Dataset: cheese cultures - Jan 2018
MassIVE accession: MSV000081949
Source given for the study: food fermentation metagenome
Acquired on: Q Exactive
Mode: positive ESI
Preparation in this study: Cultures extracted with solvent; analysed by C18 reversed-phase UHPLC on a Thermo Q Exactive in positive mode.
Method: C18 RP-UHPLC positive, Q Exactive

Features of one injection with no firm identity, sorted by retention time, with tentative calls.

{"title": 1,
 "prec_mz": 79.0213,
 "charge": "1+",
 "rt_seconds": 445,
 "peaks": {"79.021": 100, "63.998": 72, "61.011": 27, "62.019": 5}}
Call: Best ion formula, uncertain: C2H7OS+.
Possible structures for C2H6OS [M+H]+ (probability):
Dimethyl sulfoxide, C[S+](C)[O-]: 41%
2-Mercaptoethanol, OCCS: 4%
something else: 55%

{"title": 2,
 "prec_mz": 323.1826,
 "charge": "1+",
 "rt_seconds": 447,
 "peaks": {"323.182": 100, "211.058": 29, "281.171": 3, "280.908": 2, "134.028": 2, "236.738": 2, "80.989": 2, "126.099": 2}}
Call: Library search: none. Ranked ion formulas (unconfirmed): C14H31N2O2S2+, score 0.12. Neutral losses: C2H2O to 281.171.

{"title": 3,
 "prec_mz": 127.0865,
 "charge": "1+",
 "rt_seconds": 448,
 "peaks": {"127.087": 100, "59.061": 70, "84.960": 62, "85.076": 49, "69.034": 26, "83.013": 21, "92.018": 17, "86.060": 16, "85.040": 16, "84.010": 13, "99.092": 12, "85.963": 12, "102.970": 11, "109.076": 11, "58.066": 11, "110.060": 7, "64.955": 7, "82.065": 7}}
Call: [M+H]+ of C6H10N2O; best candidate, uncertain: 2,4-dimethyl-4,5-dihydro-1H-pyrimidin-6-one, CC1=NC(C)CC(=O)N1.
Possible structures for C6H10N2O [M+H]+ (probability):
2,4-dimethyl-4,5-dihydro-1H-pyrimidin-6-one, CC1=NC(C)CC(=O)N1: 62%
2-methyl-1,4,5,6-tetrahydro-1,3-diazepin-7-one, CC1=NCCCC(=O)N1: 4%
something else: 34%
